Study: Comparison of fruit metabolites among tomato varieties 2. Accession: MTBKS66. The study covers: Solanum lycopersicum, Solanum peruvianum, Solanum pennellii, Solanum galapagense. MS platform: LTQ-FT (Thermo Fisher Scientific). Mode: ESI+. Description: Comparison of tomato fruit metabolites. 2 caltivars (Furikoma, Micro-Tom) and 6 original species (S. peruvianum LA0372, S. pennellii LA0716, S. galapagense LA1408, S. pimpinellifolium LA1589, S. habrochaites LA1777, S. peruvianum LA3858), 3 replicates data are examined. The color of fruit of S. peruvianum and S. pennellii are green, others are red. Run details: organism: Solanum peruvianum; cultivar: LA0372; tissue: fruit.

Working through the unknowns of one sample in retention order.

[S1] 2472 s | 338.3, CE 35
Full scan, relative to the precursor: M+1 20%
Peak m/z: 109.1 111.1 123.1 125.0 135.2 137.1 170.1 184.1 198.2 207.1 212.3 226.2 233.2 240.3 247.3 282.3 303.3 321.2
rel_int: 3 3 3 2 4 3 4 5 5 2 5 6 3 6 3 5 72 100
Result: Composition C22H44NO+; not identified further. This scan alone may not settle the call.

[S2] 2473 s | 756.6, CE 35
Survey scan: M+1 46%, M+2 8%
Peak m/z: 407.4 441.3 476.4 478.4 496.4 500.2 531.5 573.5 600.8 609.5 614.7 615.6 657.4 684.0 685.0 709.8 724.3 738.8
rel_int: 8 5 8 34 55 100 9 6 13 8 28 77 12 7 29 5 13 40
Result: Best ion formula, uncertain: C42H79NO8P+. This scan alone may not settle the call.

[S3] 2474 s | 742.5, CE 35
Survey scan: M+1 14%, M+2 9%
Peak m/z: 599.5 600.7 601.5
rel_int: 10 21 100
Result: Best ion formula, uncertain: C41H77NO8P+. This scan alone may not settle the call. Estimated probability 0.70.

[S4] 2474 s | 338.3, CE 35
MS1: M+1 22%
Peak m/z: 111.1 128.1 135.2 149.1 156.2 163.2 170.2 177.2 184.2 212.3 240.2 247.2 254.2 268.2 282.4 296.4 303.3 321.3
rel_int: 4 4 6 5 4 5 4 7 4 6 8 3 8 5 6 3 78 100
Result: Ion C22H44NO+, likely [M+H]+ of C22H43NO; structure open. This scan alone may not settle the call. Estimated probability 0.75.

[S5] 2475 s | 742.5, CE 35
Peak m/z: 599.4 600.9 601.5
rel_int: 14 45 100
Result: Best ion formula, uncertain: C41H77NO8P+. This scan alone may not settle the call. Estimated probability 0.70.

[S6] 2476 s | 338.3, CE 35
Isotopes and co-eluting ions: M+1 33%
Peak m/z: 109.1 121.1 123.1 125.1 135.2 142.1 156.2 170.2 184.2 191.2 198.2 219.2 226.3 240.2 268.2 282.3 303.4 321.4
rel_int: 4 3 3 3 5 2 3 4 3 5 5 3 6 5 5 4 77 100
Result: Composition C22H44NO+; not identified further. This scan alone may not settle the call.

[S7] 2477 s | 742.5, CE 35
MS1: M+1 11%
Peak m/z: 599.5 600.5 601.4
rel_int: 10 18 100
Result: Best ion formula, uncertain: C41H77NO8P+. This scan alone may not settle the call. Estimated probability 0.70.

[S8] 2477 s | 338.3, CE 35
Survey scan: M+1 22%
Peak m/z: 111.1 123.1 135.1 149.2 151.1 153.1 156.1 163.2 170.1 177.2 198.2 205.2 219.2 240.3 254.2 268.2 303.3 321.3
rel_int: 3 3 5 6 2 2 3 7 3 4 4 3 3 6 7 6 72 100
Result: Composition C22H44NO+; not identified further. This scan alone may not settle the call.

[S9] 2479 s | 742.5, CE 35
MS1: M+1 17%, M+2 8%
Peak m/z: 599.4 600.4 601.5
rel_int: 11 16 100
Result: Best ion formula, uncertain: C41H77NO8P+. This scan alone may not settle the call. Estimated probability 0.70.

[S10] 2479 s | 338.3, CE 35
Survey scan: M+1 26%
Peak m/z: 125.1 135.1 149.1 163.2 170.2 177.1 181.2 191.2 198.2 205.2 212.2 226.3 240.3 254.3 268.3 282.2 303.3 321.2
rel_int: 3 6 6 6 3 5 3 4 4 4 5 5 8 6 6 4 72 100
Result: Composition C22H44NO+; not identified further. This scan alone may not settle the call.

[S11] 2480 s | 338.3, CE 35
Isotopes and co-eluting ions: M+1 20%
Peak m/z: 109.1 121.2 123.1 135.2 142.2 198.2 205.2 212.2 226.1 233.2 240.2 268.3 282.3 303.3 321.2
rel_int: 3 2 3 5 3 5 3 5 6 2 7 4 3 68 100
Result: Composition C22H44NO+; not identified further. This scan alone may not settle the call.

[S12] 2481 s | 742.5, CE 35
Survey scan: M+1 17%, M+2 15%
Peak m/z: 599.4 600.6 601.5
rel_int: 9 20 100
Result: Ion C41H77NO8P+, likely [M+H]+ of C41H76NO8P; structure open. Estimated probability 0.72.

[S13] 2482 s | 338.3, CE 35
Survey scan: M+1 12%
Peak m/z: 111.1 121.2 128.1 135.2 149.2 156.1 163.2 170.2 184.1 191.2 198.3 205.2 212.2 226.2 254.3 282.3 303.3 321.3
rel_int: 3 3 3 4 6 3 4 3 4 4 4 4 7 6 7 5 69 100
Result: Composition C22H44NO+; not identified further. This scan alone may not settle the call.

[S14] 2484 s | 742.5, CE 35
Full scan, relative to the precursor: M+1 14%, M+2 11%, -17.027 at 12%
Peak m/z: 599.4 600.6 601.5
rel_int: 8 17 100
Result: Best ion formula, uncertain: C41H77NO8P+. This scan alone may not settle the call.

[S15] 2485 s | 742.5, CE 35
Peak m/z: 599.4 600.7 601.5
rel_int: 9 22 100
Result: Best ion formula, uncertain: C41H77NO8P+. This scan alone may not settle the call. Estimated probability 0.70.
